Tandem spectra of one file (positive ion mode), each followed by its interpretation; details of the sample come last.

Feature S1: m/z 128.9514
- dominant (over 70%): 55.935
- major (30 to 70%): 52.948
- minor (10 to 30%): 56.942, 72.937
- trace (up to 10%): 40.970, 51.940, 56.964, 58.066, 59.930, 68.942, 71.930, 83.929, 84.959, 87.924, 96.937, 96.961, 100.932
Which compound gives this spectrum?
Likely inorganic or metal-containing ion. (p = 0.80).

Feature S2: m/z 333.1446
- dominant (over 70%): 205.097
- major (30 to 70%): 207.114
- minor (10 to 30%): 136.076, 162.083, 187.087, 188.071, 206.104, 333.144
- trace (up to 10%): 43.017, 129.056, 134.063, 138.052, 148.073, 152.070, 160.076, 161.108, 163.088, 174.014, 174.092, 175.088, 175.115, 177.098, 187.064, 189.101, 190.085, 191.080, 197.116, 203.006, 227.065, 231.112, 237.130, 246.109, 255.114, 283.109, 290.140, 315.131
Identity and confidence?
Reads as calcium adduct ion (CaC11H25N4O5+). (p = 0.60).

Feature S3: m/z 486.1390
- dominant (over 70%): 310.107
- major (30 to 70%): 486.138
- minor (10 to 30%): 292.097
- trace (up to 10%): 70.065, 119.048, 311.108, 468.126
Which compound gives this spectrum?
[M+H]+ of C24H23NO10; a weak lead is O=C(CCc1nc(-c2ccc(O)cc2)c(-c2ccccc2)o1)OC1OC(C(=O)O)C(O)C(O)C1O or something close to it. (p = 0.52).
Annotated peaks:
- 119.048 = C8H7O+
- 292.097 = C18H14NO3+
- 310.107 = C18H16NO4+
- 486.138 = C24H24NO10+ precursor
Candidates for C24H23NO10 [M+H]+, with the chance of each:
- O=C(CCc1nc(-c2ccc(O)cc2)c(-c2ccccc2)o1)OC1OC(C(=O)O)C(O)C(O)C1O 36%
- O=C(O)CCc1nc(-c2ccc(OC3OC(C(=O)O)C(O)C(O)C3O)cc2)c(-c2ccccc2)o1 14%
- something else 50%

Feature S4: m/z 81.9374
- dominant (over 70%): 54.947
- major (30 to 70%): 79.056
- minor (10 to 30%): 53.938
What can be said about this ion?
Likely inorganic or metal-containing ion. (p = 0.80).

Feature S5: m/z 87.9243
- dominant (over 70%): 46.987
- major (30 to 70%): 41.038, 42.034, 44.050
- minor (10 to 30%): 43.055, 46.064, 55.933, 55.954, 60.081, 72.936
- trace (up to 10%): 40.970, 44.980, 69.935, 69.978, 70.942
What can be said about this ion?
No confident formula. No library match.

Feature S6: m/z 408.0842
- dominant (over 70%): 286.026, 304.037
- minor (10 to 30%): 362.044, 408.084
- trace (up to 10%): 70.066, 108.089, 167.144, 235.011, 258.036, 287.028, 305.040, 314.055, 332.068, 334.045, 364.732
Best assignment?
[M+H]+ of C19H18ClNO7; best candidate, uncertain: CCOC(=O)c1c(COCC(=O)O)nc(C)c(C(=O)O)c1-c1ccccc1Cl. (p = 0.69).
Annotated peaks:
- 70.066 = C4H8N+
- 286.026 = C15H9ClNO3+
- 304.037 = C15H11ClNO4+
- 332.068 = C17H15ClNO4+ (C2H4O3 lost)
- 408.084 = C19H19ClNO7+ precursor
Candidates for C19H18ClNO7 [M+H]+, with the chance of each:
- CCOC(=O)c1c(COCC(=O)O)nc(C)c(C(=O)O)c1-c1ccccc1Cl 69%
- CCOC(=O)c1c(C)nc(CO)c(C(=O)OCC(=O)O)c1-c1ccccc1Cl (in silico) 3%
- something else 28%

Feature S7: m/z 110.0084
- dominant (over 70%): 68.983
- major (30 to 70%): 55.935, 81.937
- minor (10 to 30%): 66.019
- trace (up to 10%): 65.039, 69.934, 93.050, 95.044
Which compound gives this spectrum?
Likely inorganic or metal-containing ion. (p = 0.80).

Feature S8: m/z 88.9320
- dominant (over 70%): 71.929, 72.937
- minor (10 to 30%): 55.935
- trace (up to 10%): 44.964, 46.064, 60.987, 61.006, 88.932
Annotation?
Likely inorganic or metal-containing ion. (p = 0.80).

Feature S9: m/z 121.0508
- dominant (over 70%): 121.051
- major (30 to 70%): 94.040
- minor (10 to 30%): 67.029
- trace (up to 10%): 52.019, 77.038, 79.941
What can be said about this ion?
Likely Purine, c1ncc2nc[nH]c2n1 (C5H4N4, [M+H]+). (p = 0.86).
Annotated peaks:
- 52.019 = C3H2N+ (C2H3N3 lost)
- 67.029 = C3H3N2+ (C2H2N2 lost)
- 94.040 = C4H4N3+ (HCN lost)
- 121.051 = C5H5N4+ precursor
Candidates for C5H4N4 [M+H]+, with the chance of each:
- Purine, c1ncc2nc[nH]c2n1 86%
- something else 14%

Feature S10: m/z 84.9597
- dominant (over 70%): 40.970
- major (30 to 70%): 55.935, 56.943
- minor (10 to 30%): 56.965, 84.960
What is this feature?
Likely inorganic or metal-containing ion. (p = 0.80).

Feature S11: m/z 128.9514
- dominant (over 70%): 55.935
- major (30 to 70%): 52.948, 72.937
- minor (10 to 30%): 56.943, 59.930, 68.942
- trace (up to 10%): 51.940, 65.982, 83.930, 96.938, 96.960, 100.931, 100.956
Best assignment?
Likely inorganic or metal-containing ion. (p = 0.80).

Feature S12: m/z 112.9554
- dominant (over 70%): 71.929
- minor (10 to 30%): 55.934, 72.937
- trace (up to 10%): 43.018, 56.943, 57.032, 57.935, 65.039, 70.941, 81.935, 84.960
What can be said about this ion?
Likely inorganic or metal-containing ion. (p = 0.80).

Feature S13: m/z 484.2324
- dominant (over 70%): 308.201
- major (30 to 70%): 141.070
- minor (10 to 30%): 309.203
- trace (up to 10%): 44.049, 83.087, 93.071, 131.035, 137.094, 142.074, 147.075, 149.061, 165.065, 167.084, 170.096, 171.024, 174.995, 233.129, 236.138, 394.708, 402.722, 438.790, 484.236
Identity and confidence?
Neutral losses: C6H8O6 to 308.201. Fragments with one fitting formula: 170.096 C12H12N+, 141.070 C11H9+. No confident formula. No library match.

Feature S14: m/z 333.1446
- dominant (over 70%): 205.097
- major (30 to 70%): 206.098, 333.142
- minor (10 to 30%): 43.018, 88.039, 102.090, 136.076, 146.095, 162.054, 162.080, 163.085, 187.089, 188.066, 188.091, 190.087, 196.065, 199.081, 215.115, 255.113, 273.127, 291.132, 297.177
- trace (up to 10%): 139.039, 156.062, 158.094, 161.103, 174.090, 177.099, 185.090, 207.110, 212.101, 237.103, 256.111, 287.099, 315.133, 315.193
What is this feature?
Fragments with one fitting formula: 139.039 C7H7O3+, 88.039 C3H6NO2+. No confident formula. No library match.

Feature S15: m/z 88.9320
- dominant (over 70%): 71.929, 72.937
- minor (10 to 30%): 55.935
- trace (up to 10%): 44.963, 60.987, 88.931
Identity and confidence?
Likely inorganic or metal-containing ion. (p = 0.80).

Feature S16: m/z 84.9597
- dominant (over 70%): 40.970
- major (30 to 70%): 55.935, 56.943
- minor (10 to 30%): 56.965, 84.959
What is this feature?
Likely inorganic or metal-containing ion. (p = 0.80).

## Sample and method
Organism or sample type: Homo sapiens
Mass spectrometer: 6545 Q-TOF LC/MS
Dose: 05 uL injection
Dataset: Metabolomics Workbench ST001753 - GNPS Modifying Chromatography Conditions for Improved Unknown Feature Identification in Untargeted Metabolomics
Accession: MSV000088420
